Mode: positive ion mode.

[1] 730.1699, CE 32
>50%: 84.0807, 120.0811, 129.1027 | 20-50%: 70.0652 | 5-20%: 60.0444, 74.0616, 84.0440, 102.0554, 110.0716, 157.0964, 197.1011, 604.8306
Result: Fragments with one fitting formula: 129.1027 C6H13N2O+, 120.0811 C8H10N+, 110.0716 C5H8N3+, 102.0554 C4H8NO2+, 84.0807 C5H10N+, 84.0440 C4H6NO+, 70.0652 C4H8N+, 60.0444 C2H6NO+. Possible markers: 120.0811 (phenylalanine immonium), 110.0716 (histidine immonium), 84.0807 (lysine or pipecolate immonium). Formula: undetermined. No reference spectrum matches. The spectrum may be mixed. RT = 6.0 min

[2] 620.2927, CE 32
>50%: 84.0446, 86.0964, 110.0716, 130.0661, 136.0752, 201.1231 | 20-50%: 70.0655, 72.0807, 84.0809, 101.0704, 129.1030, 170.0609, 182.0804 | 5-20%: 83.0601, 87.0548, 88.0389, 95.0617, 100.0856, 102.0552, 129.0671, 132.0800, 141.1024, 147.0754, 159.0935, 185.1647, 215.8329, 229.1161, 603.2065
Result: Fragments with one fitting formula: 141.1024 C7H13N2O+, 129.1030 C6H13N2O+, 110.0716 C5H8N3+, 102.0552 C4H8NO2+, 88.0389 C3H6NO2+, 87.0548 C3H7N2O+, 86.0964 C5H12N+, 84.0809 C5H10N+, 84.0446 C4H6NO+, 83.0601 C4H7N2+, 72.0807 C4H10N+, 70.0655 C4H8N+. Possible markers: 110.0716 (histidine immonium), 86.0964 (leucine or isoleucine immonium), 84.0809 (lysine or pipecolate immonium). Formula: undetermined. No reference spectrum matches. RT = 6.0 min

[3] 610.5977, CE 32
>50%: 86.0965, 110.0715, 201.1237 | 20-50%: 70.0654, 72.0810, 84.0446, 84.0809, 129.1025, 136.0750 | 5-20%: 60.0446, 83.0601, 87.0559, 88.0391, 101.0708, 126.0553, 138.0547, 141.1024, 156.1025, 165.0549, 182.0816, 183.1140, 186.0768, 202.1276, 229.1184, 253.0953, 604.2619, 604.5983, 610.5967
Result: Fragments with one fitting formula: 156.1025 C8H14NO2+, 141.1024 C7H13N2O+, 138.0547 C7H8NO2+, 129.1025 C6H13N2O+, 126.0553 C6H8NO2+, 110.0715 C5H8N3+, 101.0708 C4H9N2O+, 88.0391 C3H6NO2+, 87.0559 C3H7N2O+, 86.0965 C5H12N+, 84.0809 C5H10N+, 84.0446 C4H6NO+, 83.0601 C4H7N2+, 72.0810 C4H10N+, 70.0654 C4H8N+, 60.0446 C2H6NO+. Possible markers: 110.0715 (histidine immonium), 86.0965 (leucine or isoleucine immonium), 84.0809 (lysine or pipecolate immonium). Formula: undetermined. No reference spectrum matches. The spectrum may be mixed. RT = 6.0 min

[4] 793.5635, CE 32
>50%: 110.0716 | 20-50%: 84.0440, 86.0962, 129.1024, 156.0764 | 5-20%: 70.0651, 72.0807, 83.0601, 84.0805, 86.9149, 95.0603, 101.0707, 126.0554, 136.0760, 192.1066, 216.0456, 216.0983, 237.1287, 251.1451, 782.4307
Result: Fragments with one fitting formula: 156.0764 C6H10N3O2+, 136.0760 C8H10NO+, 129.1024 C6H13N2O+, 126.0554 C6H8NO2+, 110.0716 C5H8N3+, 101.0707 C4H9N2O+, 95.0603 C5H7N2+, 86.0962 C5H12N+, 84.0805 C5H10N+, 84.0440 C4H6NO+, 83.0601 C4H7N2+, 72.0807 C4H10N+, 70.0651 C4H8N+. Possible markers: 110.0716 (histidine immonium), 86.0962 (leucine or isoleucine immonium), 84.0805 (lysine or pipecolate immonium). Formula: undetermined. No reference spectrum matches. RT = 6.0 min

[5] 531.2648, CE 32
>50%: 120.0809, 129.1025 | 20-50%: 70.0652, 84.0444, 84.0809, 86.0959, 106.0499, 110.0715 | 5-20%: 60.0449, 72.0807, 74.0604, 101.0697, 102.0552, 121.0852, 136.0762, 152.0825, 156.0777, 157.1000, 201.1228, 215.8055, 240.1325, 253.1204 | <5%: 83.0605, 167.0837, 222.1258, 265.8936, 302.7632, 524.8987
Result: Fragments with one fitting formula: 136.0762 C8H10NO+, 129.1025 C6H13N2O+, 120.0809 C8H10N+, 110.0715 C5H8N3+, 106.0499 C3H8NO3+, 102.0552 C4H8NO2+, 86.0959 C5H12N+, 84.0809 C5H10N+, 84.0444 C4H6NO+, 74.0604 C3H8NO+, 72.0807 C4H10N+, 70.0652 C4H8N+, 60.0449 C2H6NO+. Possible markers: 120.0809 (phenylalanine immonium), 110.0715 (histidine immonium), 86.0959 (leucine or isoleucine immonium). Formula: undetermined. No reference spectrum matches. RT = 6.0 min

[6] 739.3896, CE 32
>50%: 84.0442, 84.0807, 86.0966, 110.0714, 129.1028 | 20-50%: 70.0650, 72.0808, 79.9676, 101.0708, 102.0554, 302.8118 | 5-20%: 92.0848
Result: Fragments with one fitting formula: 129.1028 C6H13N2O+, 110.0714 C5H8N3+, 102.0554 C4H8NO2+, 101.0708 C4H9N2O+, 86.0966 C5H12N+, 84.0807 C5H10N+, 84.0442 C4H6NO+, 72.0808 C4H10N+, 70.0650 C4H8N+. Possible markers: 110.0714 (histidine immonium), 86.0966 (leucine or isoleucine immonium), 84.0807 (lysine or pipecolate immonium). Formula: undetermined. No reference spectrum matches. The spectrum may be mixed. RT = 6.0 min

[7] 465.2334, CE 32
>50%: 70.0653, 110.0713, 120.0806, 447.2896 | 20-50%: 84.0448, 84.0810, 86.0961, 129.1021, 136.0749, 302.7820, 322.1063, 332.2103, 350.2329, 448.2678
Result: Fragments with one fitting formula: 129.1021 C6H13N2O+, 120.0806 C8H10N+, 110.0713 C5H8N3+, 86.0961 C5H12N+, 84.0810 C5H10N+, 84.0448 C4H6NO+, 70.0653 C4H8N+. Possible markers: 120.0806 (phenylalanine immonium), 110.0713 (histidine immonium), 86.0961 (leucine or isoleucine immonium). Formula: undetermined. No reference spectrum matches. The spectrum may be mixed. RT = 6.0 min

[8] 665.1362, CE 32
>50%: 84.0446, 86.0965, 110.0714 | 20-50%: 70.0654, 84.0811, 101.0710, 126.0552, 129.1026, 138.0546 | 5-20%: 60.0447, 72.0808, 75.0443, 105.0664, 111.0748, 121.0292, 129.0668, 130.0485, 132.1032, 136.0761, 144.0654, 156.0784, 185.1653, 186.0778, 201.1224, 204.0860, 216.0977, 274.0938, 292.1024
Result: Fragments with one fitting formula: 144.0654 C6H10NO3+, 136.0761 C8H10NO+, 129.1026 C6H13N2O+, 126.0552 C6H8NO2+, 110.0714 C5H8N3+, 105.0664 C3H9N2O2+, 101.0710 C4H9N2O+, 86.0965 C5H12N+, 84.0811 C5H10N+, 84.0446 C4H6NO+, 75.0443 C3H7O2+, 72.0808 C4H10N+, 70.0654 C4H8N+, 60.0447 C2H6NO+. Possible markers: 136.0761 (tyrosine immonium), 110.0714 (histidine immonium), 86.0965 (leucine or isoleucine immonium). Formula: undetermined. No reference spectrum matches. RT = 6.0 min

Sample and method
Instrument: Thermo Q Exactive HF-X Orbitrap
Sample metadata: run type: pooled QC; chromatography: Reversed phase; Acquity UPLC HSS T3 C18 (100 x 2.1mm, 1.8um); material: Seminal plasma
Title: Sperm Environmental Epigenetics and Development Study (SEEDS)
